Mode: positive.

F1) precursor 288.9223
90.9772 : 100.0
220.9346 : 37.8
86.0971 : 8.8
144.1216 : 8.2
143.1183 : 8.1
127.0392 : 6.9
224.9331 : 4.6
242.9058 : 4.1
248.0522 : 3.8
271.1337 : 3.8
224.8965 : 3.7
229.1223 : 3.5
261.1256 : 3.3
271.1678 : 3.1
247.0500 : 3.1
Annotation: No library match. No confident formula. Fragments with one fitting formula: 86.0971 C5H12N+. Observed at 3.1 min.

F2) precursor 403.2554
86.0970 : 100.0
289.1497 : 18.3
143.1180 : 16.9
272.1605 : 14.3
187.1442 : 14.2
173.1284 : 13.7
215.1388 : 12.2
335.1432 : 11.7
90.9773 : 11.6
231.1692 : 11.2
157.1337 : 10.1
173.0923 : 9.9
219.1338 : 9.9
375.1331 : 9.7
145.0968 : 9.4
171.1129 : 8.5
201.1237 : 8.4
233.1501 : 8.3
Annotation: Tentative composition C18H35N4O6+. Confidence 0.60. Observed at 3.7 min.
Peak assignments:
- 86.0970: C5H12N+
- 143.1180: C7H15N2O+
- 145.0968: C6H13N2O2+
- 157.1337: C8H17N2O+
- 171.1129: C8H15N2O2+
- 173.0923: C7H13N2O3+
- 173.1284: C8H17N2O2+
- 187.1442: C9H19N2O2+
- 201.1237: C9H17N2O3+
- 215.1388: C10H19N2O3+
- 219.1338: C9H19N2O4+
- 233.1501: C10H21N2O4+
- 272.1605: C12H22N3O4+

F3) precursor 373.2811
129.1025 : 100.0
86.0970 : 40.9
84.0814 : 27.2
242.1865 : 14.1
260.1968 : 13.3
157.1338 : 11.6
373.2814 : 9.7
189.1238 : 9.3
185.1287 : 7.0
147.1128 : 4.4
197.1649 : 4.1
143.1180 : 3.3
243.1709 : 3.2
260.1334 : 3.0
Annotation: Tentatively Lys-Ile-Leu, CCC(C)C(NC(=O)C(N)CCCCN)C(=O)NC(CC(C)C)C(=O)O or a related isomer (C18H36N4O4, [M+H]+). Confidence 0.52. Observed at 3.5 min.
Peak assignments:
- 84.0814: C5H10N+
- 86.0970: C5H12N+
- 129.1025: C6H13N2O+
- 147.1128: C6H15N2O2+
- 157.1338: C8H17N2O+
- 185.1287: C9H17N2O2+
- 189.1238: C8H17N2O3+
- 197.1649: C11H21N2O+
- 242.1865: C12H24N3O2+
- 260.1968: C12H26N3O3+
- 373.2814: C18H37N4O4+ (precursor)

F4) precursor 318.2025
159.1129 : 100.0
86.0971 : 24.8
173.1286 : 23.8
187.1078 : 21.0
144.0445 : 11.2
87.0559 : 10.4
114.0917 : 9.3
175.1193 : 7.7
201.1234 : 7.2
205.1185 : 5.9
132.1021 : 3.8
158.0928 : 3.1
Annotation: Ion C14H28N3O5+, likely [M+H]+ of C14H27N3O5; structure open. Confidence 0.96. Observed at 3.3 min.
Peak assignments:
- 86.0971: C5H12N+
- 87.0559: C3H7N2O+
- 114.0917: C6H12NO+
- 144.0445: C9H6NO+
- 159.1129: C7H15N2O2+
- 173.1286: C8H17N2O2+
- 187.1078: C8H15N2O3+
- 201.1234: C9H17N2O3+
- 205.1185: C8H17N2O4+
Candidates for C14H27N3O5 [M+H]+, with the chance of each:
- Ser-Val-Leu, CC(C)CC(NC(=O)C(NC(=O)C(N)CO)C(C)C)C(=O)O, p=0.25
- Ser-Val-Ile, CCC(C)C(NC(=O)C(NC(=O)C(N)CO)C(C)C)C(=O)O, p=0.12
- none of these, p=0.63

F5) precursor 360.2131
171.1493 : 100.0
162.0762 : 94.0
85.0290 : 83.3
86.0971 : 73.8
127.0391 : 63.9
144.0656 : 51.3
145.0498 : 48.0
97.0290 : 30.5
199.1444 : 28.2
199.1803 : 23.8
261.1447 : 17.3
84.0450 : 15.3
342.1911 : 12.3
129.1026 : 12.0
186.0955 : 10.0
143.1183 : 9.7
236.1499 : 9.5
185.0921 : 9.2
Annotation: Tentative composition C16H30N3O6+. This spectrum alone may not be enough to confirm it. Confidence 0.54. Observed at 2.8 min.
Peak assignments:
- 84.0450: C4H6NO+
- 85.0290: C4H5O2+
- 86.0971: C5H12N+
- 97.0290: C5H5O2+
- 127.0391: C6H7O3+
- 129.1026: C6H13N2O+
- 143.1183: C7H15N2O+
- 144.0656: C6H10NO3+
- 145.0498: C6H9O4+
- 162.0762: C6H12NO4+
- 171.1493: C9H19N2O+
- 185.0921: C8H13N2O3+
- 199.1444: C10H19N2O2+
- 199.1803: C11H23N2O+
- 236.1499: C10H22NO5+
- 261.1447: C11H21N2O5+ (loss of C5H9NO)

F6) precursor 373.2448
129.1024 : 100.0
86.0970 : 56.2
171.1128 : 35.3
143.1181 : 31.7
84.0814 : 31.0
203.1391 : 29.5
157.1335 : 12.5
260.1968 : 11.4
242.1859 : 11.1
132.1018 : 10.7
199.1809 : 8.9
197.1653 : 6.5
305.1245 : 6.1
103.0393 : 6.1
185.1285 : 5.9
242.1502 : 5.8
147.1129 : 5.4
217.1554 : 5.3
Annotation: Ion C17H33N4O5+, likely [M+H]+ of C17H32N4O5; structure open. Confidence 0.85. Observed at 3.5 min.
Peak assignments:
- 84.0814: C5H10N+
- 86.0970: C5H12N+
- 103.0393: C4H7O3+
- 129.1024: C6H13N2O+
- 132.1018: C6H14NO2+
- 143.1181: C7H15N2O+
- 147.1129: C6H15N2O2+
- 157.1335: C8H17N2O+
- 171.1128: C8H15N2O2+
- 185.1285: C9H17N2O2+
- 197.1653: C11H21N2O+
- 199.1809: C11H23N2O+
- 203.1391: C9H19N2O3+
- 217.1554: C10H21N2O3+
- 242.1502: C11H20N3O3+
- 242.1859: C12H24N3O2+
- 260.1968: C12H26N3O3+

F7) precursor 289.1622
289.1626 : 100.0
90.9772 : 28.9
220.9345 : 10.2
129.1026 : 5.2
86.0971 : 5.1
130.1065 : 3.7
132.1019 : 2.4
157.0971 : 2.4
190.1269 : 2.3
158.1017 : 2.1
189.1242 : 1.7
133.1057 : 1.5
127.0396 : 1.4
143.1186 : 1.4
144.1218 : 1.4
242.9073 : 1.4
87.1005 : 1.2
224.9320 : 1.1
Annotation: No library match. No confident formula. Fragments with one fitting formula: 157.0971 C7H13N2O2+, 132.1019 C6H14NO2+, 129.1026 C6H13N2O+, 86.0971 C5H12N+. Commonly read as 86.0971 (leucine or isoleucine immonium), though other structures fit. Observed at 3.5 min.

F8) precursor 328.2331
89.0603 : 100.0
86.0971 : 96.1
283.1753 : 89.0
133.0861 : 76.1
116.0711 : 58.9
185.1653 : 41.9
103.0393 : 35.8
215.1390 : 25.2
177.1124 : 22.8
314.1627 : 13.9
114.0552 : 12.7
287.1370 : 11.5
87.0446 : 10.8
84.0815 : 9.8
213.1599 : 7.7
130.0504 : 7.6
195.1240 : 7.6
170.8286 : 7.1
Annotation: Tentative composition C14H34NO7+. Confidence 0.70. Observed at 2.9 min.
Peak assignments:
- 87.0446: C4H7O2+
- 89.0603: C4H9O2+
- 103.0393: C4H7O3+
- 133.0861: C6H13O3+
- 177.1124: C8H17O4+
- 283.1753: C12H27O7+ (loss of C2H7N)

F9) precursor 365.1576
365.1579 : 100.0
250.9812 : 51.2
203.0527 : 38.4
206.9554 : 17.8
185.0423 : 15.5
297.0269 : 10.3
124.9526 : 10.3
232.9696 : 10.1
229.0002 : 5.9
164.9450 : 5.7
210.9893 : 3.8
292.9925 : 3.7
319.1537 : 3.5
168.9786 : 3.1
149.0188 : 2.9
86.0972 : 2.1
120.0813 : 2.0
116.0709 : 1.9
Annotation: Composition C14H30KO8+; not identified further. Another ion of the same compound would help confirm this. Observed at 3.3 min.

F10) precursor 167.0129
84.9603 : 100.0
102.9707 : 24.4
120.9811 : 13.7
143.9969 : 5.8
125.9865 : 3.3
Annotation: Reads as inorganic or metal-containing ion. Confidence 0.80. Observed at 2.8 min.

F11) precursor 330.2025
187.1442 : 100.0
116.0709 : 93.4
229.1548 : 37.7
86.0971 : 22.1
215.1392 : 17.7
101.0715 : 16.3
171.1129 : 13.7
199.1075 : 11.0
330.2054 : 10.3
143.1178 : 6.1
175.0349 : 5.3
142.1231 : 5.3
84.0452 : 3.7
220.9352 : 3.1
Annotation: Tentatively Thr-Pro-Ile, CCC(C)C(NC(=O)C1CCCN1C(=O)C(N)C(C)O)C(=O)O or a related isomer (C15H27N3O5, [M+H]+). Confidence 0.52. Observed at 3.0 min.
Peak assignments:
- 86.0971: C5H12N+
- 101.0715: C4H9N2O+
- 116.0709: C5H10NO2+
- 142.1231: C8H16NO+
- 143.1178: C7H15N2O+
- 171.1129: C8H15N2O2+
- 175.0349: C5H7N2O5+
- 187.1442: C9H19N2O2+
- 199.1075: C9H15N2O3+
- 215.1392: C10H19N2O3+
- 229.1548: C11H21N2O3+
- 330.2054: C15H28N3O5+ (precursor)
Candidates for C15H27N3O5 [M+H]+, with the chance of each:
- Thr-Pro-Ile, CCC(C)C(NC(=O)C1CCCN1C(=O)C(N)C(C)O)C(=O)O, p=0.42
- Thr-Pro-Leu, CC(C)CC(NC(=O)C1CCCN1C(=O)C(N)C(C)O)C(=O)O, p=0.17
- none of these, p=0.41

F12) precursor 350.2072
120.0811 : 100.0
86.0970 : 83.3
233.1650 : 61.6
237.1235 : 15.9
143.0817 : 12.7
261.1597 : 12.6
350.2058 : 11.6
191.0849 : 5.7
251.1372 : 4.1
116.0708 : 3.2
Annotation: Tentatively Phe-Ile-Ala, CCC(C)C(NC(=O)C(N)Cc1ccccc1)C(=O)NC(C)C(=O)O or a related isomer (C18H27N3O4, [M+H]+). Confidence 0.52. Observed at 3.6 min.
Peak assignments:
- 86.0970: C5H12N+
- 120.0811: C8H10N+
- 143.0817: C6H11N2O2+
- 191.0849: C15H11+
- 233.1650: C14H21N2O+
- 237.1235: C12H17N2O3+
- 261.1597: C15H21N2O2+ (loss of C3H7NO2)
- 350.2058: C18H28N3O4+ (precursor)
Candidates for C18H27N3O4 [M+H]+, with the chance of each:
- Phe-Ile-Ala, CCC(C)C(NC(=O)C(N)Cc1ccccc1)C(=O)NC(C)C(=O)O, p=0.06
- Leu-Phe-Ala, CC(C)CC(N)C(=O)NC(Cc1ccccc1)C(=O)NC(C)C(=O)O, p=0.06
- Ile-Phe-Ala, CCC(C)C(N)C(=O)NC(Cc1ccccc1)C(=O)NC(C)C(=O)O, p=0.04
- Phe-Ala-Ile, CCC(C)C(NC(=O)C(C)NC(=O)C(N)Cc1ccccc1)C(=O)O, p=0.03
- none of these, p=0.81

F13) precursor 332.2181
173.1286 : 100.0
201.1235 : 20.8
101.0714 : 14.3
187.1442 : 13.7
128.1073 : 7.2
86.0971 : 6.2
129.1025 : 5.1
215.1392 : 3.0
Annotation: Ion C15H30N3O5+, likely [M+H]+ of C15H29N3O5; structure open. Confidence 0.97. Observed at 3.3 min.
Peak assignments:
- 86.0971: C5H12N+
- 101.0714: C4H9N2O+
- 128.1073: C7H14NO+
- 129.1025: C6H13N2O+
- 173.1286: C8H17N2O2+
- 187.1442: C9H19N2O2+
- 201.1235: C9H17N2O3+
Candidates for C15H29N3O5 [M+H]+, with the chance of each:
- Thr-Val-Leu, CC(C)CC(NC(=O)C(NC(=O)C(N)C(C)O)C(C)C)C(=O)O, p=0.21
- Thr-Val-Ile, CCC(C)C(NC(=O)C(NC(=O)C(N)C(C)O)C(C)C)C(=O)O, p=0.09
- none of these, p=0.70

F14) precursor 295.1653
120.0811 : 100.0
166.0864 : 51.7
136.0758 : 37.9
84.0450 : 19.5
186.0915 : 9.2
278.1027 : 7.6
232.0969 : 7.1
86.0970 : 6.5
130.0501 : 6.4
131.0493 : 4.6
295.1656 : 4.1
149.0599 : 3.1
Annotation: Likely H-Tyr-Leu-OH, CC(C)CC(NC(=O)C(N)Cc1ccc(O)cc1)C(=O)O or a close isomer (C15H22N2O4, [M+H]+). Confidence 0.83. Observed at 3.0 min.
Peak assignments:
- 84.0450: C4H6NO+
- 86.0970: C5H12N+
- 120.0811: C8H10N+
- 130.0501: C5H8NO3+
- 131.0493: C9H7O+
- 136.0758: C8H10NO+
- 166.0864: C9H12NO2+
- 186.0915: C12H12NO+
- 232.0969: C13H14NO3+ (loss of C2H9NO)
- 295.1656: C15H23N2O4+ (precursor)
Candidates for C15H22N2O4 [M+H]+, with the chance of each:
- H-Tyr-Ile-OH, CCC(C)C(NC(=O)C(N)Cc1ccc(O)cc1)C(=O)O, p=0.14
- H-Tyr-Leu-OH, CC(C)CC(NC(=O)C(N)Cc1ccc(O)cc1)C(=O)O, p=0.13
- none of these, p=0.73

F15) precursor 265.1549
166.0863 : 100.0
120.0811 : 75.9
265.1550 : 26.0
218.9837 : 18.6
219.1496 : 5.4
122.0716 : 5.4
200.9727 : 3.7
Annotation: Tentatively 2-(5-aminopentanoylamino)-3-phenylpropanoic acid, NCCCCC(=O)NC(Cc1ccccc1)C(=O)O or a related isomer (C14H20N2O3, [M+H]+). Class: Carboxylic acids and derivatives. Confidence 0.51. Observed at 3.3 min.
Peak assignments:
- 120.0811: C8H10N+
- 166.0863: C9H12NO2+ (loss of C5H9NO)
- 219.1496: C13H19N2O+ (loss of CH2O2)
- 265.1550: C14H21N2O3+ (precursor)
Candidates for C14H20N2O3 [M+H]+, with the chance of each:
- 2-(5-aminopentanoylamino)-3-phenylpropanoic acid, NCCCCC(=O)NC(Cc1ccccc1)C(=O)O, p=0.24
- 2-(4-aminopentanoylamino)-3-phenylpropanoic acid, CC(N)CCC(=O)NC(Cc1ccccc1)C(=O)O, p=0.11
- 2-[(4-amino-2-methylbutanoyl)amino]-3-phenylpropanoic acid, CC(CCN)C(=O)NC(Cc1ccccc1)C(=O)O, p=0.04
- none of these, p=0.61

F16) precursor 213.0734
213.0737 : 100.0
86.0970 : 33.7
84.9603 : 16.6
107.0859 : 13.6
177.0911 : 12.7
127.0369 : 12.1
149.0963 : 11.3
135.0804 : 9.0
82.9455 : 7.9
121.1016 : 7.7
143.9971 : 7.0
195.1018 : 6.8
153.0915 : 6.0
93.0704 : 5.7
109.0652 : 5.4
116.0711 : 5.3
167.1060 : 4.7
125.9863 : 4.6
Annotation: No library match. No confident formula. Observed at 3.3 min.

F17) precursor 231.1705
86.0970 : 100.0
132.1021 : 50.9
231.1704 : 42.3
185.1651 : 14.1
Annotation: Ion C11H23N2O3+, likely [M+H]+ of C11H22N2O3; structure open. Confidence 0.98. Observed at 2.8 min.
Peak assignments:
- 86.0970: C5H12N+
- 132.1021: C6H14NO2+ (loss of C5H9NO)
- 185.1651: C10H21N2O+ (loss of CH2O2)
- 231.1704: C11H23N2O3+ (precursor)
Candidates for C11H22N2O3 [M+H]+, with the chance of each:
- Valylleucine, CC(C)CC(NC(=O)C(N)C(C)C)C(=O)O, p=0.25
- ValylIsoleucine, CCC(C)C(NC(=O)C(N)C(C)C)C(=O)O, p=0.11
- Leucylvaline, CC(C)CC(N)C(=O)NC(C(=O)O)C(C)C, p=0.04
- none of these, p=0.60

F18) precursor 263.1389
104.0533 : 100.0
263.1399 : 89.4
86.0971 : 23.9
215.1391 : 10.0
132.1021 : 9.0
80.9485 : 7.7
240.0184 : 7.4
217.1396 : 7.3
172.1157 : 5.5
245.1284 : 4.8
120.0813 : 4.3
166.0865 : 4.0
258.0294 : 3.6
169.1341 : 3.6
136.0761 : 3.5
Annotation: Composition C14H19N2O3+; not identified further. This scan alone may not settle the call. Observed at 3.0 min.

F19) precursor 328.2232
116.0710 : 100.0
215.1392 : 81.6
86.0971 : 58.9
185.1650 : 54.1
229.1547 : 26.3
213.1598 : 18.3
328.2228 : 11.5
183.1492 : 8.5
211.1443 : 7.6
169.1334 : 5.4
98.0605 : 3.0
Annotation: Ion C16H30N3O4+, likely [M+H]+ of C16H29N3O4; structure open. Confidence 0.97. Observed at 3.4 min.
Peak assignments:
- 86.0971: C5H12N+
- 116.0710: C5H10NO2+
- 169.1334: C9H17N2O+
- 183.1492: C10H19N2O+
- 185.1650: C10H21N2O+
- 211.1443: C11H19N2O2+
- 213.1598: C11H21N2O2+
- 215.1392: C10H19N2O3+
- 229.1547: C11H21N2O3+ (loss of C5H9NO)
- 328.2228: C16H30N3O4+ (precursor)
Candidates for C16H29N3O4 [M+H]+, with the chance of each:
- Val-Leu-Pro, CC(C)CC(NC(=O)C(N)C(C)C)C(=O)N1CCCC1C(=O)O, p=0.30
- Val-Ile-Pro, CCC(C)C(NC(=O)C(N)C(C)C)C(=O)N1CCCC1C(=O)O, p=0.11
- Diprotin B, CC(C)CC(NC(=O)C1CCCN1C(=O)C(N)C(C)C)C(=O)O, p=0.06
- Leu-Val-Pro, CC(C)CC(N)C(=O)NC(C(=O)N1CCCC1C(=O)O)C(C)C, p=0.03
- CCC(C)C(NC(=O)C1CCCN1C(=O)C(N)C(C)C)C(=O)O, p=0.03
- none of these, p=0.47

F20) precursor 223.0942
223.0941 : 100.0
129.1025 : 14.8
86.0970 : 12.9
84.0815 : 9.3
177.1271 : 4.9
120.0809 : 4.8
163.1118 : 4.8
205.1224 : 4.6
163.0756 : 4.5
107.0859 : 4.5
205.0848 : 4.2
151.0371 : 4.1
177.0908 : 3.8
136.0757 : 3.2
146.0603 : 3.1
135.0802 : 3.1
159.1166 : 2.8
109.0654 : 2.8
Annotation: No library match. Ranked ion formulas (unconfirmed): C8H19N2OS2+ 0.11. Mass differences fit H2O to 205.0848. Fragments with one fitting formula: 129.1025 C6H13N2O+, 120.0809 C8H10N+, 109.0654 C7H9O+, 107.0859 C8H11+, 86.0970 C5H12N+. Commonly read as 120.0809 (phenylalanine immonium), 86.0970 (leucine or isoleucine immonium), though other structures fit. Observed at 3.1 min.

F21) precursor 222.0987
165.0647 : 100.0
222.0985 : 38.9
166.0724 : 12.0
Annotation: [M+H]+ of C9H11N5O2; best candidate, uncertain: Isosepiapterin, CCC(=O)C1=Nc2c([nH]c(N)nc2=O)NC1. Class: Pteridines and derivatives. Confidence 0.54. Observed at 2.8 min.
Peak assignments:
- 165.0647: C6H7N5O+•
- 166.0724: C6H8N5O+ (loss of C3H4O)
- 222.0985: C9H12N5O2+ (precursor)
Candidates, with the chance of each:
- Isosepiapterin, CCC(=O)C1=Nc2c([nH]c(N)nc2=O)NC1 as [M+H]+, p=0.54
- Dihydrobiopterin, CC(O)C(O)C1=Nc2c([nH]c(N)nc2=O)NC1 as [M+H-H2O]+, p=0.03
- none of these, p=0.43

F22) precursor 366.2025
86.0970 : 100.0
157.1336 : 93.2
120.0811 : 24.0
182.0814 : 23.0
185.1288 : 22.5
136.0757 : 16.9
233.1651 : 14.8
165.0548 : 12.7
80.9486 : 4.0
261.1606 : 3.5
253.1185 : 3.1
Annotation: Tentatively Ala-Ile-Tyr, CCC(C)C(NC(=O)C(C)N)C(=O)NC(Cc1ccc(O)cc1)C(=O)O or a related isomer (C18H27N3O5, [M+H]+). Confidence 0.52. Observed at 3.3 min.
Peak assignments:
- 86.0970: C5H12N+
- 120.0811: C8H10N+
- 136.0757: C8H10NO+
- 157.1336: C8H17N2O+
- 165.0548: C9H9O3+
- 182.0814: C9H12NO3+
- 185.1288: C9H17N2O2+
- 233.1651: C14H21N2O+
Candidates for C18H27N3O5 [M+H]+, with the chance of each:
- Ile-Ala-Tyr, CCC(C)C(N)C(=O)NC(C)C(=O)NC(Cc1ccc(O)cc1)C(=O)O, p=0.17
- Ala-Ile-Tyr, CCC(C)C(NC(=O)C(C)N)C(=O)NC(Cc1ccc(O)cc1)C(=O)O, p=0.10
- Leu-Ala-Tyr, CC(C)CC(N)C(=O)NC(C)C(=O)NC(Cc1ccc(O)cc1)C(=O)O, p=0.06
- none of these, p=0.67

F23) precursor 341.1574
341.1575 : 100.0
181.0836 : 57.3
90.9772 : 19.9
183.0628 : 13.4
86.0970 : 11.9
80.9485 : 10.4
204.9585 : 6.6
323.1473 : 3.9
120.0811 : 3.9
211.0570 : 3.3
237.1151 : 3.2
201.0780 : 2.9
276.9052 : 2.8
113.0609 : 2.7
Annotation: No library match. No confident formula. Fragments with one fitting formula: 120.0811 C8H10N+, 86.0970 C5H12N+. Commonly read as 86.0970 (leucine or isoleucine immonium), though other structures fit. Observed at 3.6 min.

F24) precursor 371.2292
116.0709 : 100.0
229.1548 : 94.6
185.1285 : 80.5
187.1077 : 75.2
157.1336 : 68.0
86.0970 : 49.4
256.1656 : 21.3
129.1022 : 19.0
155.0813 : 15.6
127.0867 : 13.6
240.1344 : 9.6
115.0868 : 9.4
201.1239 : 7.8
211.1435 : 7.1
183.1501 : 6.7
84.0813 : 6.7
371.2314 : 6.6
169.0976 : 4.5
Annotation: Ion C17H31N4O5+, likely [M+H]+ of C17H30N4O5; structure open. Confidence 0.83. Observed at 3.0 min.
Peak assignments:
- 84.0813: C5H10N+
- 86.0970: C5H12N+
- 115.0868: C5H11N2O+
- 116.0709: C5H10NO2+
- 127.0867: C6H11N2O+
- 129.1022: C6H13N2O+
- 155.0813: C7H11N2O2+
- 157.1336: C8H17N2O+
- 169.0976: C8H13N2O2+
- 183.1501: C10H19N2O+
- 185.1285: C9H17N2O2+
- 187.1077: C8H15N2O3+
- 201.1239: C9H17N2O3+
- 211.1435: C11H19N2O2+
- 229.1548: C11H21N2O3+
- 240.1344: C11H18N3O3+
- 256.1656: C12H22N3O3+
- 371.2314: C17H31N4O5+ (precursor)

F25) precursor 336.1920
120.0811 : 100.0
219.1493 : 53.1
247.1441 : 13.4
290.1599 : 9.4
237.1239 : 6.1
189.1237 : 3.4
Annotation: Tentatively Phe-Val-Ala, CC(NC(=O)C(NC(=O)C(N)Cc1ccccc1)C(C)C)C(=O)O or a related isomer (C17H25N3O4, [M+H]+). Confidence 0.50. Observed at 3.1 min.
Peak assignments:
- 120.0811: C8H10N+
- 219.1493: C13H19N2O+
- 237.1239: C12H17N2O3+ (loss of C5H9NO)
- 247.1441: C14H19N2O2+ (loss of C3H7NO2)
Candidates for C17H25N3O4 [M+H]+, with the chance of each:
- Phe-Val-Ala, CC(NC(=O)C(NC(=O)C(N)Cc1ccccc1)C(C)C)C(=O)O, p=0.38
- none of these, p=0.62

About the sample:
Source given for the study: environmental samples
Instrument: Q Exactive
Preparation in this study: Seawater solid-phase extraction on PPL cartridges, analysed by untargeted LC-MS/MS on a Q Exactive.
Extract: PPL solid-phase extraction
Material: coastal sea water DOM
Project: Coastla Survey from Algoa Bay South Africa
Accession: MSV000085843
